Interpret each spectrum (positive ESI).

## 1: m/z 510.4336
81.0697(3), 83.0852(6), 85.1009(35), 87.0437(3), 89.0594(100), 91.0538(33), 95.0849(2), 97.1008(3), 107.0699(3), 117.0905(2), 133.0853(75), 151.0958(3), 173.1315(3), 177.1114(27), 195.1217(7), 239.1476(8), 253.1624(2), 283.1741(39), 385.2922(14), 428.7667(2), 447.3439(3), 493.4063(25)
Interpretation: By mass alone: 133.0853 C6H13O3+, 91.0538 C7H7+, 89.0594 C4H9O2+, 85.1009 C6H13+, 83.0852 C6H11+. tR 670 s.

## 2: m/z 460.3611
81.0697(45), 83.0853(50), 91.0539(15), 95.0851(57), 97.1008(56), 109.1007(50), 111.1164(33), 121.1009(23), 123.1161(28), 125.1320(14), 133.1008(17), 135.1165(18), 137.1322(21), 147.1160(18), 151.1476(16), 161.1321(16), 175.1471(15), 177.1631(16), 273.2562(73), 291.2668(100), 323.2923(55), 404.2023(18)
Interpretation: By mass alone: 161.1321 C12H17+, 151.1476 C11H19+, 147.1160 C11H15+, 137.1322 C10H17+, 135.1165 C10H15+, 133.1008 C10H13+, 125.1320 C9H17+, 123.1161 C9H15+, 121.1009 C9H13+, 111.1164 C8H15+, 109.1007 C8H13+, 97.1008 C7H13+, 95.0851 C7H11+, 91.0539 C7H7+, 83.0853 C6H11+, 81.0697 C6H9+. tR 679 s.

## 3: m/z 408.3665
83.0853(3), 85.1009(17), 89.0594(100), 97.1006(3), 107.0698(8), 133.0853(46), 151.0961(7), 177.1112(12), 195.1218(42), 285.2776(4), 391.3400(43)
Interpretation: By mass alone: 151.0961 C6H15O4+, 133.0853 C6H13O3+, 107.0698 C4H11O3+, 89.0594 C4H9O2+, 85.1009 C6H13+. tR 680 s.

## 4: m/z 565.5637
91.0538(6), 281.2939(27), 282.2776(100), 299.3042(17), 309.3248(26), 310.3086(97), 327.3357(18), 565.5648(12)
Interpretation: By mass alone: 91.0538 C7H7+. tR 673 s.

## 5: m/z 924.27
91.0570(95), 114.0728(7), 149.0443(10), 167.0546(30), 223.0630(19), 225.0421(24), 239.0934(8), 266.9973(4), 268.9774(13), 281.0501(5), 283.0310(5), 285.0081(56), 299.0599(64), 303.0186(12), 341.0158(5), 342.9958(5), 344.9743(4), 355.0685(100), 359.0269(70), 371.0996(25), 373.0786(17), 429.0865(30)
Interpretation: Likely siloxane background ion. tR 677 s.

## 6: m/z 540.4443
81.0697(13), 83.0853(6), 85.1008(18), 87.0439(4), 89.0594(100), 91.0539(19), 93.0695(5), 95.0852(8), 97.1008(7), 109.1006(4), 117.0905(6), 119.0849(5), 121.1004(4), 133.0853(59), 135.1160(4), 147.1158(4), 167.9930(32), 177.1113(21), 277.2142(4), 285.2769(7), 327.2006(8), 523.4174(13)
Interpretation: By mass alone: 133.0853 C6H13O3+, 119.0849 C9H11+, 117.0905 C6H13O2+, 97.1008 C7H13+, 95.0852 C7H11+, 93.0695 C7H9+, 91.0539 C7H7+, 89.0594 C4H9O2+, 85.1008 C6H13+, 83.0853 C6H11+, 81.0697 C6H9+. tR 678 s.

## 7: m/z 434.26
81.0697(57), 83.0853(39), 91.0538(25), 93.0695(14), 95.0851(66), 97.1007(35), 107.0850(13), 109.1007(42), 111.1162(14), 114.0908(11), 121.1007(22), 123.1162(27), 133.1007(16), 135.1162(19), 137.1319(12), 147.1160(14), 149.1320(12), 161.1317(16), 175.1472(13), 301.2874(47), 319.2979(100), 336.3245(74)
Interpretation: By mass alone: 161.1317 C12H17+, 149.1320 C11H17+, 147.1160 C11H15+, 137.1319 C10H17+, 135.1162 C10H15+, 133.1007 C10H13+, 123.1162 C9H15+, 121.1007 C9H13+, 114.0908 C6H12NO+, 111.1162 C8H15+, 109.1007 C8H13+, 107.0850 C8H11+, 97.1007 C7H13+, 95.0851 C7H11+, 93.0695 C7H9+, 91.0538 C7H7+, 83.0853 C6H11+, 81.0697 C6H9+. tR 670 s.

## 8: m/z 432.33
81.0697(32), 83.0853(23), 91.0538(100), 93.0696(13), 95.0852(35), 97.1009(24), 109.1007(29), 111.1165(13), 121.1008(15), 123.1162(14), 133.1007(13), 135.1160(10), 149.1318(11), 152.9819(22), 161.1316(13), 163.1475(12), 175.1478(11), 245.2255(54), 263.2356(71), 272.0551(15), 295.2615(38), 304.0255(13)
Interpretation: By mass alone: 163.1475 C12H19+, 161.1316 C12H17+, 149.1318 C11H17+, 135.1160 C10H15+, 133.1007 C10H13+, 123.1162 C9H15+, 121.1008 C9H13+, 111.1165 C8H15+, 109.1007 C8H13+, 97.1009 C7H13+, 95.0852 C7H11+, 93.0696 C7H9+, 91.0538 C7H7+, 83.0853 C6H11+, 81.0697 C6H9+. tR 669 s.

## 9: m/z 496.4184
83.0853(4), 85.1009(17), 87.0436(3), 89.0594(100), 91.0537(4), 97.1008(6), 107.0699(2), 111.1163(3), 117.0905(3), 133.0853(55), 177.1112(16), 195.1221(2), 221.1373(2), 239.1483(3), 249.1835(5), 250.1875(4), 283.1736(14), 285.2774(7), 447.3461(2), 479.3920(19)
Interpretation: By mass alone: 133.0853 C6H13O3+, 97.1008 C7H13+, 89.0594 C4H9O2+, 85.1009 C6H13+. tR 679 s.

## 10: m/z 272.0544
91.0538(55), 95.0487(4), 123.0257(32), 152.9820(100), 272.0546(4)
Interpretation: By mass alone: 91.0538 C7H7+. tR 672 s.

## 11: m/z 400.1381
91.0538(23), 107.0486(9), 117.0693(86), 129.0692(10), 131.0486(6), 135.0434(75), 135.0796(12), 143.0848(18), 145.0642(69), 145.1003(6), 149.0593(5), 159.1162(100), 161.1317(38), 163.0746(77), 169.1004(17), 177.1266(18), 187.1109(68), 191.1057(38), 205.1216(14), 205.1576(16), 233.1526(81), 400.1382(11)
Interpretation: By mass alone: 169.1004 C13H13+, 161.1317 C12H17+, 159.1162 C12H15+, 145.1003 C11H13+, 143.0848 C11H11+, 135.0796 C9H11O+, 129.0692 C10H9+, 117.0693 C9H9+, 107.0486 C7H7O+, 91.0538 C7H7+. tR 676 s.

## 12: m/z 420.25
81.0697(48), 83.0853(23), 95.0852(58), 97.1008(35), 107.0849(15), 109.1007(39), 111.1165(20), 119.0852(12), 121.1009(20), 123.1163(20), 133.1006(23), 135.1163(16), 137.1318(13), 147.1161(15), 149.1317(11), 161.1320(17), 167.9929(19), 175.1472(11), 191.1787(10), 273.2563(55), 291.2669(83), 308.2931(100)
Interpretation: By mass alone: 161.1320 C12H17+, 149.1317 C11H17+, 147.1161 C11H15+, 137.1318 C10H17+, 135.1163 C10H15+, 133.1006 C10H13+, 123.1163 C9H15+, 121.1009 C9H13+, 119.0852 C9H11+, 111.1165 C8H15+, 109.1007 C8H13+, 107.0849 C8H11+, 97.1008 C7H13+, 95.0852 C7H11+, 83.0853 C6H11+, 81.0697 C6H9+. tR 682 s.

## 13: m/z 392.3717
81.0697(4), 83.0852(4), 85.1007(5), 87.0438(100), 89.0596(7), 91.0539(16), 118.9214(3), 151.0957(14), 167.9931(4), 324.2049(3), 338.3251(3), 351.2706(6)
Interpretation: By mass alone: 151.0957 C6H15O4+, 91.0539 C7H7+, 89.0596 C4H9O2+, 87.0438 C4H7O2+. tR 681 s.

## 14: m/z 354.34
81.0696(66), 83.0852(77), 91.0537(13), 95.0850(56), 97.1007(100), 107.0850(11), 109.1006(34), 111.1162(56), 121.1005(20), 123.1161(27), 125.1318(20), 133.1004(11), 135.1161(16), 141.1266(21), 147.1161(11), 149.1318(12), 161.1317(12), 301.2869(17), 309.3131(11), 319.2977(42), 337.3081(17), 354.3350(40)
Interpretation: By mass alone: 149.1318 C11H17+, 147.1161 C11H15+, 141.1266 C9H17O+, 135.1161 C10H15+, 133.1004 C10H13+, 125.1318 C9H17+, 123.1161 C9H15+, 121.1005 C9H13+, 111.1162 C8H15+, 109.1006 C8H13+, 107.0850 C8H11+, 97.1007 C7H13+, 95.0850 C7H11+, 91.0537 C7H7+, 83.0852 C6H11+, 81.0696 C6H9+. tR 670 s.

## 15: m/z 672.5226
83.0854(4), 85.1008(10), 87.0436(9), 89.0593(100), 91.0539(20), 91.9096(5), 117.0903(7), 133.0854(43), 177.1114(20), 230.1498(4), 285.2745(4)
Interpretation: By mass alone: 133.0854 C6H13O3+, 117.0903 C6H13O2+, 91.0539 C7H7+, 89.0593 C4H9O2+, 87.0436 C4H7O2+, 85.1008 C6H13+. tR 676 s.

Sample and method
Source given for the study: environmental samples
Mass spectrometer: Q Exactive
Preparation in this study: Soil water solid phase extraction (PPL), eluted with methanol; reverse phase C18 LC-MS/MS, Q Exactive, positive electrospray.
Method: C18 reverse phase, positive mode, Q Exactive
Material: soil dissolved organic matter
Extract: solid phase extraction (PPL), methanol
Setting: Amazon rain-forest soil
Title: Soil DOM
